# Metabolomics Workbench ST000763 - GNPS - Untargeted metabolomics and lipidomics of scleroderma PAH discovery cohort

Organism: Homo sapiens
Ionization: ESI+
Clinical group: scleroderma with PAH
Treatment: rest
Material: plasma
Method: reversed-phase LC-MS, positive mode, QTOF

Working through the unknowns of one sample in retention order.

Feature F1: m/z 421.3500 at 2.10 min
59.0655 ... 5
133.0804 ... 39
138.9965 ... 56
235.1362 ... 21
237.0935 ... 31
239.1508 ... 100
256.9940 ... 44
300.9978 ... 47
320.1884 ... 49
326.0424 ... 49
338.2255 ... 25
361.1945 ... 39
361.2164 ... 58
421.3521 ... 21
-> Ion formula probably C23H49O6+. A better scan would help confirm this.

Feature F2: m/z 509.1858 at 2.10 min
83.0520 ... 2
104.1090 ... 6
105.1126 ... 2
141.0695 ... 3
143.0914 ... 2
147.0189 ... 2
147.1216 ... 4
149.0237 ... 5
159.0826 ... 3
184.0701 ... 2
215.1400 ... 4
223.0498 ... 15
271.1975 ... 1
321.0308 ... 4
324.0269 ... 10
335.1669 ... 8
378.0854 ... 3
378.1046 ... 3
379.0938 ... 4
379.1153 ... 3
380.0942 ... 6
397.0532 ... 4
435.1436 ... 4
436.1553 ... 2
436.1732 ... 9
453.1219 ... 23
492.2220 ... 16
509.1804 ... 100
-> Precursor loses C4H8 to 453.1219. Low-mass fragments fit 141.0695 C11H9+. No formula scored well. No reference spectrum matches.

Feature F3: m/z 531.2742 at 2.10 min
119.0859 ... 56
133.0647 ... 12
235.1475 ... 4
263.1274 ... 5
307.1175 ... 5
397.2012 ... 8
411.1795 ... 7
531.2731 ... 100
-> Ion formula probably C33H39O6+. This ion alone may not settle the call. Confidence 0.88.
Assigned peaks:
531.2731 C33H39O6+ precursor
411.1795 C24H27O6+ (loss of C9H12)
397.2012 C24H29O5+ (loss of C9H10O)
307.1175 C16H19O6+
263.1274 C15H19O4+
235.1475 C18H19+
133.0647 C9H9O+
119.0859 C9H11+

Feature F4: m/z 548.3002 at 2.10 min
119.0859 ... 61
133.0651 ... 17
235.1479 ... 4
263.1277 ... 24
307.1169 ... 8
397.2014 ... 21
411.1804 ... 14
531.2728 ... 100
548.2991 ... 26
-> C33H42NO6+; most likely C33H38O6 as [M+NH4]+. No structure assigned. Confidence 0.90.
Assigned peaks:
548.2991 C33H42NO6+ precursor
531.2728 C33H39O6+ (loss of NH3)
411.1804 C24H27O6+ (loss of C9H15N)
397.2014 C24H29O5+ (loss of C9H13NO)
307.1169 C16H19O6+
263.1277 C15H19O4+
235.1479 C18H19+
133.0651 C9H9O+
119.0859 C9H11+

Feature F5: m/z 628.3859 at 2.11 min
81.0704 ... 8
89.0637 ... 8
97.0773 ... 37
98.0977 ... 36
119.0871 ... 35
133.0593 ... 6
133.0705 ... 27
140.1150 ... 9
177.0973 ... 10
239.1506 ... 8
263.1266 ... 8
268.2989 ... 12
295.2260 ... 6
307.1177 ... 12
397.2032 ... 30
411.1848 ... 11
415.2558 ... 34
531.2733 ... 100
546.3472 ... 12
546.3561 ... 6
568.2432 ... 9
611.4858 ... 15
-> Low-mass fragments fit 98.0977 C6H12N+, 97.0773 C5H9N2+, 81.0704 C6H9+. No formula scored well. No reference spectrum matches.

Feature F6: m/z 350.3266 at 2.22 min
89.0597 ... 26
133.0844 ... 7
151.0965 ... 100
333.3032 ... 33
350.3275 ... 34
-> Tentatively 2-[2-(2-tridecoxyethoxy)ethoxy]ethanol, CCCCCCCCCCCCCOCCOCCOCCO or a related isomer (C19H40O4, [M+NH4]+). Confidence 0.51.
Candidates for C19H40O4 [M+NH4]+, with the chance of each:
2-[2-(2-tridecoxyethoxy)ethoxy]ethanol, CCCCCCCCCCCCCOCCOCCOCCO: 0.51
none of these: 0.49
Assigned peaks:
350.3275 C19H44NO4+ precursor
151.0965 C6H15O4+ (loss of C13H29N)

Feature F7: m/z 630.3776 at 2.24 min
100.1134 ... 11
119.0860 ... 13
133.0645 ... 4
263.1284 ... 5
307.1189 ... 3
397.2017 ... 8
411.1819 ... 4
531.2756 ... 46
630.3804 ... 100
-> Low-mass fragments fit 119.0860 C9H11+. Tentative formulas, best first: C39H52NO6+ (85% of fragment height); C32H57NO9P+ (85% of fragment height). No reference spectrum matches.

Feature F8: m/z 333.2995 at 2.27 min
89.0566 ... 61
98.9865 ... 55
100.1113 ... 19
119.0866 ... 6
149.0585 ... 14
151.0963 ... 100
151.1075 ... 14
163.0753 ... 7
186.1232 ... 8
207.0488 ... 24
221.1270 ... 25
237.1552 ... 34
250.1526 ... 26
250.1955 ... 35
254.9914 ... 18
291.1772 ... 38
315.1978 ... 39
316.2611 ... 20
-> Low-mass fragments fit 119.0866 C9H11+, 100.1113 C6H14N+. No formula scored well. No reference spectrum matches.

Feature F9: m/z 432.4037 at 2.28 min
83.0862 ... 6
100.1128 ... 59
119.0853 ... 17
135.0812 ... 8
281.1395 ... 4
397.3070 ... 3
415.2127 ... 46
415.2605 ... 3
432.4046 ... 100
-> Ion formula probably C25H54NO4+. Confidence 0.58.
Assigned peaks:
432.4046 C25H54NO4+ precursor
135.0812 C9H11O+
119.0853 C9H11+
100.1128 C6H14N+
83.0862 C6H11+

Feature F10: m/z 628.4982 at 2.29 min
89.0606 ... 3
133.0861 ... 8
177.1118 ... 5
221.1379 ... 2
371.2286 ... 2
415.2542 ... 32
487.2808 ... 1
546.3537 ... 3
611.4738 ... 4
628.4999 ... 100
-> C32H70NO10+; most likely C32H66O10 as [M+NH4]+. No structure assigned. Confidence 0.85.
Candidates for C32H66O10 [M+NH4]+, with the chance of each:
CCCCCCCCCCCCCCOCCOCCOCCOCCOCCOCCOCCOCCOCCO: 0.44
CCCCCCCCCCCCC(C)OCCOCCOCCOCCOCCOCCOCCOCCOCCO (in silico): 0.03
none of these: 0.53
Assigned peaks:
628.4999 C32H70NO10+ precursor
611.4738 C32H67O10+ (loss of NH3)
415.2542 C18H39O10+
371.2286 C16H35O9+
221.1379 C10H21O5+
177.1118 C8H17O4+
133.0861 C6H13O3+
89.0606 C4H9O2+

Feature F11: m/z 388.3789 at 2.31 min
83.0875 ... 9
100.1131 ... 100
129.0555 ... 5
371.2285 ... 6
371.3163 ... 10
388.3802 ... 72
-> Ion formula probably C23H50NO3+. Confidence 0.64.
Assigned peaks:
388.3802 C23H50NO3+ precursor
100.1131 C6H14N+

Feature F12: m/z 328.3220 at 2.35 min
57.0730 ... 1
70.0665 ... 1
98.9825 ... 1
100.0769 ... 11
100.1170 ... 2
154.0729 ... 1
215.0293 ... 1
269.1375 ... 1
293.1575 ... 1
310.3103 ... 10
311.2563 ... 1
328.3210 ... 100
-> Ion formula probably C20H42NO2+. A better scan would help confirm this. Confidence 0.80.
Assigned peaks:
328.3210 C20H42NO2+ precursor
310.3103 C20H40NO+ (loss of H2O)
100.0769 C5H10NO+

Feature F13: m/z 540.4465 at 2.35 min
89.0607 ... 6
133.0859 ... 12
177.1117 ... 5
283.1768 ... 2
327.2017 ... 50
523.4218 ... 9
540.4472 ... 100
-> C28H62NO8+; most likely C28H58O8 as [M+NH4]+. No structure assigned. Confidence 0.87.
Candidates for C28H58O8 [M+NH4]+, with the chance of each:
CCCCCCCCCCCCCCOCCOCCOCCOCCOCCOCCOCCO: 0.26
CCCCCCCCCCCCC(C)OCCOCCOCCOCCOCCOCCOCCO (in silico): 0.06
none of these: 0.68
Assigned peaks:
540.4472 C28H62NO8+ precursor
523.4218 C28H59O8+ (loss of NH3)
327.2017 C14H31O8+
283.1768 C12H27O7+

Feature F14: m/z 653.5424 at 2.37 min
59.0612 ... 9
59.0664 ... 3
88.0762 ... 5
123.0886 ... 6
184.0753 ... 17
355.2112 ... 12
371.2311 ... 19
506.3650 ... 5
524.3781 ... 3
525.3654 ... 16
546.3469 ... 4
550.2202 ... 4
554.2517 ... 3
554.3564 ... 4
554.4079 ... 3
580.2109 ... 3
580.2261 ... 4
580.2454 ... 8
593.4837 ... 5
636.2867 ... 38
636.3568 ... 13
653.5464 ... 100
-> Low-mass fragments fit 88.0762 C4H10NO+, 59.0612 C2H7N2+. No formula scored well. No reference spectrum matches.

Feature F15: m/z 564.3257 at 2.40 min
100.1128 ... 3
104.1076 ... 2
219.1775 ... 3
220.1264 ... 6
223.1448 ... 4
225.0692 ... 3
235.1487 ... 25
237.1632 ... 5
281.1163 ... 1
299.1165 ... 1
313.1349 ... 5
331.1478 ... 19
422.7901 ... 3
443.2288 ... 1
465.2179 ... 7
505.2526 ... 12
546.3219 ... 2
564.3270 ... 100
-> Precursor loses C3H9N to 505.2526. Low-mass fragments fit 104.1076 C5H14NO+, 100.1128 C6H14N+. No formula scored well. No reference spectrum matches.

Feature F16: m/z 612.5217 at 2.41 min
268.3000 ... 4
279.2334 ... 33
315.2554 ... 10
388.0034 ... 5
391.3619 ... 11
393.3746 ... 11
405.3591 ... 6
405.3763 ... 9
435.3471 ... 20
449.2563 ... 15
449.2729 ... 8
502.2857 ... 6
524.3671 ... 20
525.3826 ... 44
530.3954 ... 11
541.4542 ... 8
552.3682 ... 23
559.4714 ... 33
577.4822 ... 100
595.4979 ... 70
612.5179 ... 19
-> C36H70NO6+; most likely C36H66O6 as [M+NH4]+. No structure assigned. Confidence 0.82.
Assigned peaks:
612.5179 C36H70NO6+ precursor
595.4979 C36H67O6+ (loss of NH3)
577.4822 C36H65O5+ (loss of H2O + NH3)
559.4714 C36H63O4+ (loss of 2 H2O + NH3)
405.3763 C27H49O2+
405.3591 C23H49O5+
393.3746 C26H49O2+
315.2554 C18H35O4+
279.2334 C18H31O2+
268.3000 C18H38N+

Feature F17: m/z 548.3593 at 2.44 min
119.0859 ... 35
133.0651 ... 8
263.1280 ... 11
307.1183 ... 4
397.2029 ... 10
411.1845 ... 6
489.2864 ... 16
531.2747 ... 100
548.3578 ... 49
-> Ion formula probably C26H54NNaO7P+. What was isolated is the M+2 isotope of that ion.

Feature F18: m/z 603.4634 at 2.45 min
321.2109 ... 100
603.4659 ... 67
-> Tentative formulas, best first: C34H67O6S+ (69% of fragment height). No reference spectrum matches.

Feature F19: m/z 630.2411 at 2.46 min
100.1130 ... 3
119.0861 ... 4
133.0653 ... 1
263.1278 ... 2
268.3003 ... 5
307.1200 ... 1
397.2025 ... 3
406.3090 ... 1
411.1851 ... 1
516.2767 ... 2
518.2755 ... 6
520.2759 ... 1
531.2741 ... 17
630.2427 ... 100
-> Low-mass fragments fit 119.0861 C9H11+, 100.1130 C6H14N+. No formula scored well. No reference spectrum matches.
